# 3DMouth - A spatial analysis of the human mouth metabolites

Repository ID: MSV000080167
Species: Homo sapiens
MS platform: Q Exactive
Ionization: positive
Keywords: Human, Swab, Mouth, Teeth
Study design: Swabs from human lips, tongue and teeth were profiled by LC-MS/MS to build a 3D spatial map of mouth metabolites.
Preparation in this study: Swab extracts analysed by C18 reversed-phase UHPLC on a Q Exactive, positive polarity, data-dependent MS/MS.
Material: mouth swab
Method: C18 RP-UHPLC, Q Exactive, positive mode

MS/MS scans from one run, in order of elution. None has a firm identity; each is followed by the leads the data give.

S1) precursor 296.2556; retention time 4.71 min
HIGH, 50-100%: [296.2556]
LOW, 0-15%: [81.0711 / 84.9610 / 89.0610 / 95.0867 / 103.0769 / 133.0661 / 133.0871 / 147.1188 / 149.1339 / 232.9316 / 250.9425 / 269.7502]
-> The ion is C16H35NNaO2+. Another ion of the same compound would help confirm this.

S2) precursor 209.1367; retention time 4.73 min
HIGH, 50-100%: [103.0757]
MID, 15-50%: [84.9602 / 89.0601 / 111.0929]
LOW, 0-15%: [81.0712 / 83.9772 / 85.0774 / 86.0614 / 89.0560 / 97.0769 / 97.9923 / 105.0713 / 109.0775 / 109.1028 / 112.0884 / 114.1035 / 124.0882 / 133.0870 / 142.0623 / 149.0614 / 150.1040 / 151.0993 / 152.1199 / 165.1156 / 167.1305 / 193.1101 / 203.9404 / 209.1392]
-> C9H21O5+; most likely C9H20O5 as [M+H]+. No structure assigned.
Assigned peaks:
- 89.0601 C4H9O2+
- 103.0757 C5H11O2+
- 133.0870 C6H13O3+
- 209.1392 C9H21O5+ (precursor)

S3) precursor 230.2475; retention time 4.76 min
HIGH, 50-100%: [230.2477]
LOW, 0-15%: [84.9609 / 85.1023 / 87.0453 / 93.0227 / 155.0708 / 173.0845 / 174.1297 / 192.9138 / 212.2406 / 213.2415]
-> Tentative composition C14H32NO+.

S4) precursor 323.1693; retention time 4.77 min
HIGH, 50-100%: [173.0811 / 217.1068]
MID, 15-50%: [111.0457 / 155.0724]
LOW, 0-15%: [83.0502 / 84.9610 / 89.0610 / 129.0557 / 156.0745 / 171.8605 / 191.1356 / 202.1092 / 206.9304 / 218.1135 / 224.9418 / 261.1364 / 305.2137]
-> Tentative composition C14H27O8+. This spectrum alone may not be enough to confirm it.

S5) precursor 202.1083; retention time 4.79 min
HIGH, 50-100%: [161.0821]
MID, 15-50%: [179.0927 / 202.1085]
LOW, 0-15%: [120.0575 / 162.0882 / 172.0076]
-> The ion is C10H12N5+. A better scan would help confirm this.
Assigned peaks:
- 161.0821 C8H9N4+
- 202.1085 C10H12N5+ (precursor)

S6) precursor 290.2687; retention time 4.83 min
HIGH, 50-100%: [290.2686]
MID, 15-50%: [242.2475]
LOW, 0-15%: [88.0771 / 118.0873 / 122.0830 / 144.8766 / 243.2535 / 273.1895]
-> Tentative composition C16H36NO3+. Another ion of the same compound would help confirm this.

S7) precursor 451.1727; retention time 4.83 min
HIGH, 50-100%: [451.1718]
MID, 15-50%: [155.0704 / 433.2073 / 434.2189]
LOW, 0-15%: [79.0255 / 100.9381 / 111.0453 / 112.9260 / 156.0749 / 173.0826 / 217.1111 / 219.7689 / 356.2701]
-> Tentative composition C24H28NaO7+. Another ion of the same compound would help confirm this.

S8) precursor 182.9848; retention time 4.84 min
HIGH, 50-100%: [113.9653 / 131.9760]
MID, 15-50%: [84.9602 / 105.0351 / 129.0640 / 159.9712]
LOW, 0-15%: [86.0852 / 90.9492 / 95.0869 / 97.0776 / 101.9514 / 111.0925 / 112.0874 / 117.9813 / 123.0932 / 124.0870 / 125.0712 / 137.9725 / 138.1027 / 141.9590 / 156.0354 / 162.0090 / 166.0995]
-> Likely inorganic or metal-containing ion.

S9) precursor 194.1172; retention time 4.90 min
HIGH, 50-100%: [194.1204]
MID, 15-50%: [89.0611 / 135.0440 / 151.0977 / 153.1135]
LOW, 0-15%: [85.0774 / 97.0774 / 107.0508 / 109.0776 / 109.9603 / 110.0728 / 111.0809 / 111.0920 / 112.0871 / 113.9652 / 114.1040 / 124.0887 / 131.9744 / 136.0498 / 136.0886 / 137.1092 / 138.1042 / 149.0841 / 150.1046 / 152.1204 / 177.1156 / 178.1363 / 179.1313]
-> Losses from the precursor: C3H9N to 135.0440. Fragments with one fitting formula: 153.1135 C7H13N4+, 111.0809 C7H11O+.

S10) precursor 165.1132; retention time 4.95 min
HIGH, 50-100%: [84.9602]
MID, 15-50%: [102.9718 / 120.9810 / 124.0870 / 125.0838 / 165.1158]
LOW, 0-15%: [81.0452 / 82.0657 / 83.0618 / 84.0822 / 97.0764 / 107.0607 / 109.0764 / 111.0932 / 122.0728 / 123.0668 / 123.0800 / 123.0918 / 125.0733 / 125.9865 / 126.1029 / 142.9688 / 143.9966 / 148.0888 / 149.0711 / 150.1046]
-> Tentative composition C8H13N4+. This spectrum alone may not be enough to confirm it. Much of the strong signal is not assigned to this ion.

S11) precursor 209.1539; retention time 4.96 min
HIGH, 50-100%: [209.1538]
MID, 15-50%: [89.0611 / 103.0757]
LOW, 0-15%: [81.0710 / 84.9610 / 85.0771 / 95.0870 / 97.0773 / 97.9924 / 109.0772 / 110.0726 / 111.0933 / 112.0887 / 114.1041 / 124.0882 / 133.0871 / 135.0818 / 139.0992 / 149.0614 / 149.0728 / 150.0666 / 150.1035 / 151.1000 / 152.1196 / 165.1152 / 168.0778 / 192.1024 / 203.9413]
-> The ion is C13H21O2+. A better scan would help confirm this.

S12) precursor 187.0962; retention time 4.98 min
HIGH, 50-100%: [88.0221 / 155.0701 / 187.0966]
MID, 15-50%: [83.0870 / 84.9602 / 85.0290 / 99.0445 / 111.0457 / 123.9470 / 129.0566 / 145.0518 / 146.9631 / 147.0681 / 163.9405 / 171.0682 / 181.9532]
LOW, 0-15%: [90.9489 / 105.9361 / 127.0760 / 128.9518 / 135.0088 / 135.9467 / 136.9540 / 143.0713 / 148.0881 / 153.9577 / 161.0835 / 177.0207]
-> Tentative composition C9H15O4+. May be an in-source fragment.

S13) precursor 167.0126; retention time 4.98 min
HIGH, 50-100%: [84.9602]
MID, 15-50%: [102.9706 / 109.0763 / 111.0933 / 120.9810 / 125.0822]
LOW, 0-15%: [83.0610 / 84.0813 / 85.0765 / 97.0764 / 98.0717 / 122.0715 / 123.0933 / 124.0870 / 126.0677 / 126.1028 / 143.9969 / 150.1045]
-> Likely calcium adduct ion: CaC5H7N2O2+. A better scan would help confirm this.

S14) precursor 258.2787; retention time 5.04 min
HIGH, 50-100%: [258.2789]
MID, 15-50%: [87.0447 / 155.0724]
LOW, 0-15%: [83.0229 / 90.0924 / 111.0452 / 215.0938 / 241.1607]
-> Tentative composition C16H36NO+. A better scan would help confirm this.

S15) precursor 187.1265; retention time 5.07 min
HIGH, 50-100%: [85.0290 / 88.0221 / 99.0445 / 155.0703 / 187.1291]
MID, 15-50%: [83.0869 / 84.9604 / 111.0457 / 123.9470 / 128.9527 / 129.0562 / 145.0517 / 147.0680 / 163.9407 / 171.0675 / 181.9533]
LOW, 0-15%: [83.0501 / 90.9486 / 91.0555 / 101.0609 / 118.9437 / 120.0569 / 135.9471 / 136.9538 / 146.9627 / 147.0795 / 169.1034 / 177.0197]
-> Unknown.

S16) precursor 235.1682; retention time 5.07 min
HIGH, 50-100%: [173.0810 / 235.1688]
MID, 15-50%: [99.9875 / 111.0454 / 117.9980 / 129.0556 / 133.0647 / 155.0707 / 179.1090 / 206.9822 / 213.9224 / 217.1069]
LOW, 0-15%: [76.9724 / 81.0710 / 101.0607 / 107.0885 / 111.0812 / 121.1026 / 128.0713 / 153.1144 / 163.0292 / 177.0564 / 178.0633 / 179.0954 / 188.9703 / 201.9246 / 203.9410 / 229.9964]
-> Tentative composition C15H23O2+. May be an in-source fragment. Much of the strong signal is not assigned to this ion.

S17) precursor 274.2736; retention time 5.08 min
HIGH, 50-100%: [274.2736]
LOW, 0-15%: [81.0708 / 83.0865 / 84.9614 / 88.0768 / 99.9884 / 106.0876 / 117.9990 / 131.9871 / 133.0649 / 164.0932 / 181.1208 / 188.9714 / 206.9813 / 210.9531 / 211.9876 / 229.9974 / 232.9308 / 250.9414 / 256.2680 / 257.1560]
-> The ion is C16H36NO2+.

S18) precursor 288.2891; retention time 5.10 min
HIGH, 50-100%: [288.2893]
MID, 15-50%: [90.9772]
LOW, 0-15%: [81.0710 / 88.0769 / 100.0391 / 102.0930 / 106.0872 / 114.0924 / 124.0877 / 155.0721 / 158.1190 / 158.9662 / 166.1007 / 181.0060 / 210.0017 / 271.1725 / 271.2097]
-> Tentative composition C17H38NO2+.

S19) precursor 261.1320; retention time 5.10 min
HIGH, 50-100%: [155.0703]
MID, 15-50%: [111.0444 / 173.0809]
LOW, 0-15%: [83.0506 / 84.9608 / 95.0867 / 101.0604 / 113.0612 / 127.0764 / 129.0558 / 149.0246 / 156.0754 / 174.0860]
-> Likely magnesium adduct ion: MgC12H19N3O2+.
